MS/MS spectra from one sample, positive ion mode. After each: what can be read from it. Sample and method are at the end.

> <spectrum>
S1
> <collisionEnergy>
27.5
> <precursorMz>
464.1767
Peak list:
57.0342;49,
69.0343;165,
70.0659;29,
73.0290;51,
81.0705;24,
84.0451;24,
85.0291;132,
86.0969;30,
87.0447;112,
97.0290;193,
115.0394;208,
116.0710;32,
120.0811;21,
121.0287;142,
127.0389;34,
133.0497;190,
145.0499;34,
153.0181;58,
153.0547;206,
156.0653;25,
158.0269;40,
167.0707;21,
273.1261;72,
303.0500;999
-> Ion formula C19H30NO12+; adduct and structure open. Estimated probability 1.00.
Assigned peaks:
  m/z 57.0342 C3H5O+
  m/z 69.0343 C4H5O+
  m/z 73.0290 C3H5O2+
  m/z 85.0291 C4H5O2+
  m/z 87.0447 C4H7O2+
  m/z 97.0290 C5H5O2+
  m/z 115.0394 C5H7O3+
  m/z 121.0287 C7H5O2+
  m/z 133.0497 C5H9O4+
  m/z 153.0181 C7H5O4+
  m/z 153.0547 C8H9O3+

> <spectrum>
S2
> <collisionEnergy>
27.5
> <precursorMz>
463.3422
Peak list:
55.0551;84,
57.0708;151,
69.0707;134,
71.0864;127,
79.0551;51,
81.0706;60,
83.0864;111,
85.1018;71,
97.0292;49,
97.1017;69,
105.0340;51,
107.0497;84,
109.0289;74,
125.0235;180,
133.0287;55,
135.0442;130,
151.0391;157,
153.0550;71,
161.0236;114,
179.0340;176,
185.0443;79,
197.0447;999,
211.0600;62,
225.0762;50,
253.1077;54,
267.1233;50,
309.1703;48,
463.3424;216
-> Best ion formula, uncertain: C28H47O5+. Estimated probability 0.85.
Assigned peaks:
  m/z 55.0551 C4H7+
  m/z 57.0708 C4H9+
  m/z 69.0707 C5H9+
  m/z 71.0864 C5H11+
  m/z 79.0551 C6H7+
  m/z 81.0706 C6H9+
  m/z 83.0864 C6H11+
  m/z 85.1018 C6H13+
  m/z 97.0292 C5H5O2+
  m/z 97.1017 C7H13+
  m/z 105.0340 C7H5O+
  m/z 107.0497 C7H7O+
  m/z 109.0289 C6H5O2+
  m/z 125.0235 C6H5O3+
  m/z 133.0287 C8H5O2+
  m/z 135.0442 C8H7O2+
  m/z 151.0391 C8H7O3+
  m/z 153.0550 C8H9O3+
  m/z 161.0236 C9H5O3+
  m/z 179.0340 C9H7O4+
  m/z 185.0443 C8H9O5+
  m/z 197.0447 C9H9O5+
  m/z 211.0600 C10H11O5+
  m/z 225.0762 C11H13O5+
  m/z 253.1077 C13H17O5+
  m/z 267.1233 C14H19O5+
  m/z 309.1703 C17H25O5+
  m/z 463.3424 C28H47O5+ precursor
Candidates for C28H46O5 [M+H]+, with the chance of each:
  COC1=C(OC)C(=O)C(CC=C(C)CCCC(C)CCCC(C)CCCC(C)C)=C(O)C1=O: 10%
  not listed: 90%

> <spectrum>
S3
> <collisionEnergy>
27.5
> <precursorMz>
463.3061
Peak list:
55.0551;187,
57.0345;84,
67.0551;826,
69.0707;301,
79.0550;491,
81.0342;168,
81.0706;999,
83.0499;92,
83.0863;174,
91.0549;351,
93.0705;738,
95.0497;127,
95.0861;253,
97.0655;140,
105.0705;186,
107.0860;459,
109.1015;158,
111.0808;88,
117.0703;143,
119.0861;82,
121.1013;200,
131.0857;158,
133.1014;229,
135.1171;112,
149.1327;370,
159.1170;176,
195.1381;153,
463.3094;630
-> By mass alone: 159.1170 C12H15+, 149.1327 C11H17+, 135.1171 C10H15+, 133.1014 C10H13+, 131.0857 C10H11+, 121.1013 C9H13+, 119.0861 C9H11+, 117.0703 C9H9+, 111.0808 C7H11O+, 109.1015 C8H13+, 107.0860 C8H11+, 105.0705 C8H9+, 95.0861 C7H11+, 95.0497 C6H7O+.

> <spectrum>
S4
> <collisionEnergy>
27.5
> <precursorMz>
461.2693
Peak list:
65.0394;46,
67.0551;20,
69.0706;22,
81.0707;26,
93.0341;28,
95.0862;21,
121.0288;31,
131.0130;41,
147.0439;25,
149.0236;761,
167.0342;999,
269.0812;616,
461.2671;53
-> C30H37O4+; most likely C30H36O4 as [M+H]+. No structure assigned. Estimated probability 0.83.
Assigned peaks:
  m/z 65.0394 C5H5+
  m/z 149.0236 C8H5O3+
  m/z 167.0342 C8H7O4+
  m/z 269.0812 C16H13O4+
  m/z 461.2671 C30H37O4+ precursor
Candidates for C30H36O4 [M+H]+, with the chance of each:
  Sophoranone, CC(C)=CCc1cc(C2CC(=O)c3ccc(O)c(CC=C(C)C)c3O2)cc(CC=C(C)C)c1O: 31%
  CC(C)=CCCC(C)=CCCC(C)=CCc1c(O)ccc(C(=O)C=Cc2ccc(O)cc2)c1O: 17%
  prostratol, CC(C)=CCc1cc(C2CC(=O)c3cc(CC=C(C)C)c(O)c(CC=C(C)C)c3O2)ccc1O: 8%
  Sophoradin, CC(C)=CCc1cc(C=CC(=O)c2ccc(O)c(CC=C(C)C)c2O)cc(CC=C(C)C)c1O: 6%
  not listed: 38%

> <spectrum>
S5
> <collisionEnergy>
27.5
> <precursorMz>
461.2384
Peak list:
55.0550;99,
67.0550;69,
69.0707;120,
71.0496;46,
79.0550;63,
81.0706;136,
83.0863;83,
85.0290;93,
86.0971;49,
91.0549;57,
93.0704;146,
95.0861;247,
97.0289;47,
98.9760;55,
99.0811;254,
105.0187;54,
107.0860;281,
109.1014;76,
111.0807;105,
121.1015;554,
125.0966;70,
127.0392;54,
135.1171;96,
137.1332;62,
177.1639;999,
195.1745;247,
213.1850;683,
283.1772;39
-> C22H37O10+; most likely C22H36O10 as [M+H]+. No structure assigned. Estimated probability 0.74.
Assigned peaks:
  m/z 55.0550 C4H7+
  m/z 67.0550 C5H7+
  m/z 69.0707 C5H9+
  m/z 71.0496 C4H7O+
  m/z 79.0550 C6H7+
  m/z 81.0706 C6H9+
  m/z 83.0863 C6H11+
  m/z 85.0290 C4H5O2+
  m/z 91.0549 C7H7+
  m/z 93.0704 C7H9+
  m/z 95.0861 C7H11+
  m/z 97.0289 C5H5O2+
  m/z 99.0811 C6H11O+
  m/z 105.0187 C3H5O4+
  m/z 107.0860 C8H11+
  m/z 109.1014 C8H13+
  m/z 111.0807 C7H11O+
  m/z 121.1015 C9H13+
  m/z 125.0966 C8H13O+
  m/z 127.0392 C6H7O3+
  m/z 135.1171 C10H15+
  m/z 137.1332 C10H17+
  m/z 177.1639 C13H21+
  m/z 195.1745 C13H23O+
  m/z 213.1850 C13H25O2+

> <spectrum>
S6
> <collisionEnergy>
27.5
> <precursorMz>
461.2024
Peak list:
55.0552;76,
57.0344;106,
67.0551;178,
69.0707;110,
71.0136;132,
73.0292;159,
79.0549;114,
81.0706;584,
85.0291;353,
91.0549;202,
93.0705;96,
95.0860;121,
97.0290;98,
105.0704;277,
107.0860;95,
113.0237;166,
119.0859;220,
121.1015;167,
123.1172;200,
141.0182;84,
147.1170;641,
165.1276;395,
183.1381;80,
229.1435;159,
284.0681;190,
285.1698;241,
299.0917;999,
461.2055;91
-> Best ion formula, uncertain: C21H33O11+. Estimated probability 0.85.
Assigned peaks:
  m/z 55.0552 C4H7+
  m/z 57.0344 C3H5O+
  m/z 67.0551 C5H7+
  m/z 69.0707 C5H9+
  m/z 71.0136 C3H3O2+
  m/z 73.0292 C3H5O2+
  m/z 79.0549 C6H7+
  m/z 81.0706 C6H9+
  m/z 85.0291 C4H5O2+
  m/z 91.0549 C7H7+
  m/z 93.0705 C7H9+
  m/z 95.0860 C7H11+
  m/z 97.0290 C5H5O2+
  m/z 105.0704 C8H9+
  m/z 107.0860 C8H11+
  m/z 113.0237 C5H5O3+
  m/z 119.0859 C9H11+
  m/z 121.1015 C9H13+
  m/z 123.1172 C9H15+
  m/z 141.0182 C6H5O4+
  m/z 147.1170 C11H15+
  m/z 165.1276 C11H17O+
  m/z 183.1381 C11H19O2+
  m/z 229.1435 C12H21O4+
  m/z 285.1698 C15H25O5+
  m/z 461.2055 C21H33O11+ precursor

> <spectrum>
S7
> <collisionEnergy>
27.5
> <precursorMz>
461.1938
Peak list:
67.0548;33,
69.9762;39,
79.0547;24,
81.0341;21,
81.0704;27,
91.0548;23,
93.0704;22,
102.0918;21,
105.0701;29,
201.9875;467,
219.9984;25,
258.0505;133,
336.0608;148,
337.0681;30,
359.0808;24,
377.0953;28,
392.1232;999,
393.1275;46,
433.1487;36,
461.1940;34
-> Best ion formula, uncertain: C26H30NaO6+. Estimated probability 0.57.
Assigned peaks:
  m/z 258.0505 C12H11NaO5+•
  m/z 336.0608 C17H13NaO6+•
  m/z 392.1232 C21H21NaO6+•
  m/z 461.1940 C26H30NaO6+ precursor

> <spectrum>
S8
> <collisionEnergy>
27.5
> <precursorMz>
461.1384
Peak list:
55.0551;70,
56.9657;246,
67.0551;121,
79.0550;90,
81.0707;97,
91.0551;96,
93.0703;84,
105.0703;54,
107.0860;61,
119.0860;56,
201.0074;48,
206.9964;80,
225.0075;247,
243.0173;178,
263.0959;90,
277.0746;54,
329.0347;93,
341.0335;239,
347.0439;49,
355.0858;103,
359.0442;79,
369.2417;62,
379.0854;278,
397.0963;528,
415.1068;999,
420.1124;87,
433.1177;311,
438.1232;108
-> By mass alone: 119.0860 C9H11+, 107.0860 C8H11+, 105.0703 C8H9+, 93.0703 C7H9+.

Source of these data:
Source given for the study: Rhynchosia volubilis
Mass spectrometer: Q Exactive
Study: Reference metabolome of Rhynchosia volubilis, several tissues, redundant spectra removed
